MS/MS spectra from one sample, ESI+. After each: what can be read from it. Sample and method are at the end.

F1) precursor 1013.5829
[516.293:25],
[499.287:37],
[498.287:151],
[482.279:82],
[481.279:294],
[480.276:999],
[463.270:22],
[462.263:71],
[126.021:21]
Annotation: Best ion formula, uncertain: C52H89N2O13S2+. Another ion of the same compound would help confirm this. (p = 0.89). RT = 243 s

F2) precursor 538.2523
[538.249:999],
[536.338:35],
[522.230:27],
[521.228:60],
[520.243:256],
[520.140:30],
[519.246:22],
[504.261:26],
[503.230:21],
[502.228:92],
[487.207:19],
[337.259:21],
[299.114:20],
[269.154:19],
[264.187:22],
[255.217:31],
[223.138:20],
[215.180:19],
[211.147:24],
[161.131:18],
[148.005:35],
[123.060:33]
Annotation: Candidate ion formulas, none certain: C27H35F3N3O5+ (score 0.11, explains 82%). Mass differences fit NH3 to 521.228, H2O to 520.243, H2S to 504.261, 2 H2O to 502.228. RT = 269 s

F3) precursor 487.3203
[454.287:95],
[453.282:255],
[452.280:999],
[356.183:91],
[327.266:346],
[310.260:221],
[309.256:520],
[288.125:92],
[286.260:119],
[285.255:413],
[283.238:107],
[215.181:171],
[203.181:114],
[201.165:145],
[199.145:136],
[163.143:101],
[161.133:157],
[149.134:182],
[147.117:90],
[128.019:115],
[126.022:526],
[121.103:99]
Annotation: Mass differences fit H2O + NH3 to 452.280. Low-mass fragments fit 161.133 C12H17+, 147.117 C11H15+. RT = 286 s

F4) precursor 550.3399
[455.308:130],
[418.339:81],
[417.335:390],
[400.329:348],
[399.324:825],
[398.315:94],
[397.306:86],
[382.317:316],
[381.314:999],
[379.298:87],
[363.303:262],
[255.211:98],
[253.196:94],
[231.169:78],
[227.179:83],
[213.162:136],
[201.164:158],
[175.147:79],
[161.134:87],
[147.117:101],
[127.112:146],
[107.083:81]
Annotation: Likely CC(CCCC(C)(O)COS(=O)(=O)O)C1CCC2C3C(O)CC4CC(O)CCC4(C)C3CC(O)C12C or a close isomer (C27H48O8S, [M+NH4]+). Class: Steroids and steroid derivatives. (p = 0.85). RT = 299 s.
Possible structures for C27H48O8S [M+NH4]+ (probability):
  0.17 CC(CCCC(C)(O)COS(=O)(=O)O)C1CCC2C3C(O)CC4CC(O)CCC4(C)C3CC(O)C12C
  0.08 5b-Cyprinol sulfate, CC(CCCC(CO)COS(=O)(=O)O)C1CCC2C3C(O)CC4CC(O)CCC4(C)C3CC(O)C12C
  0.75 not listed
Peaks:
  417.335 C24H49O3S+
  399.324 C24H47O2S+
  381.314 C24H45OS+
  227.179 C17H23+
  213.162 C16H21+
  201.164 C15H21+
  175.147 C13H19+
  161.134 C9H21S+
  147.117 C11H15+
  127.112 C8H15O+

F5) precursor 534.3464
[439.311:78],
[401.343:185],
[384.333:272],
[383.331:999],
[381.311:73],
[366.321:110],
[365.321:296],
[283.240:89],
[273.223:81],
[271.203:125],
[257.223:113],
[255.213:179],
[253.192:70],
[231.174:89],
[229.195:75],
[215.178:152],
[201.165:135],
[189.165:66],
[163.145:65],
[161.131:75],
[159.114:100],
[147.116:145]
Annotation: Ion C27H52NO7S+, likely [M+NH4]+ of C27H48O7S; structure open. Class: Steroids and steroid derivatives. This scan alone may not settle the call. (p = 0.91). RT = 318 s.
Peaks:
  401.343 C24H49O2S+
  383.331 C24H47OS+
  365.321 C24H45S+
  283.240 C21H31+
  273.223 C16H33OS+
  271.203 C19H27O+
  257.223 C19H29+
  255.213 C16H31S+
  253.192 C19H25+
  231.174 C16H23O+
  229.195 C17H25+
  215.178 C16H23+
  201.165 C12H25S+
  189.165 C14H21+
  161.131 C12H17+
  147.116 C11H15+

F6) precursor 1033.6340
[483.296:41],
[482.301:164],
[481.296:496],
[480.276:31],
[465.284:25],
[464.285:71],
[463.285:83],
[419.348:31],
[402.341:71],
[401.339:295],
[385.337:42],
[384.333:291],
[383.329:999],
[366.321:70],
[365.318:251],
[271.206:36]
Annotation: Best ion formula, uncertain: C54H97O14S2+. (p = 0.57). RT = 324 s.
Peaks:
  401.339 C27H45O2+
  383.329 C27H43O+
  365.318 C27H41+

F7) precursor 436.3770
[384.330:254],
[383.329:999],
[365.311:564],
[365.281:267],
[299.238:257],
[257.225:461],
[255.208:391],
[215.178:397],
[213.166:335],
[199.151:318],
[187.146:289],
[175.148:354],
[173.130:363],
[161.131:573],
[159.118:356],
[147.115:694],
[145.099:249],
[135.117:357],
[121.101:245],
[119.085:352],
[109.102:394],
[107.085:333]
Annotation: Best ion formula, uncertain: C27H50NO3+. Class: Steroids and steroid derivatives. (p = 0.86). RT = 324 s.
Peaks:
  383.329 C27H43O+ (loss of 2 H2O + NH3)
  215.178 C16H23+
  187.146 C14H19+
  175.148 C13H19+
  173.130 C13H17+
  161.131 C12H17+
  159.118 C12H15+
  147.115 C11H15+
  135.117 C10H15+
  121.101 C9H13+
  119.085 C9H11+
  107.085 C8H11+

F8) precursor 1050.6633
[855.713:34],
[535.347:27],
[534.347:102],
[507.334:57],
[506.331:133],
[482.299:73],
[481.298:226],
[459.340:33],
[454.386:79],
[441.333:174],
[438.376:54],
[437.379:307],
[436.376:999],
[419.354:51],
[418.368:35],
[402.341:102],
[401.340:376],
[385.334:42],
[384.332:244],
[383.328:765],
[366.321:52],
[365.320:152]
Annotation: Ion C54H100NO14S2+, likely [2M+NH4]+ of C27H48O7S; structure open. Class: Steroids and steroid derivatives. Another ion of the same compound would help confirm this. (p = 0.82). RT = 324 s.
Peaks:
  454.386 C27H52NO4+
  441.333 C29H45O3+
  438.376 C27H52NOS+
  436.376 C27H50NO3+
  383.328 C27H43O+

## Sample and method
Source given for the study: animalia
Mass spectrometer: maXis
Preparation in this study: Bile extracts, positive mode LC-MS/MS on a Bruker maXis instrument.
Method: positive mode LC-MS/MS, maXis
Material: bile
Study: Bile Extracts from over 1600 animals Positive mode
Tags: Bile Acids, Animals, Bile Salts
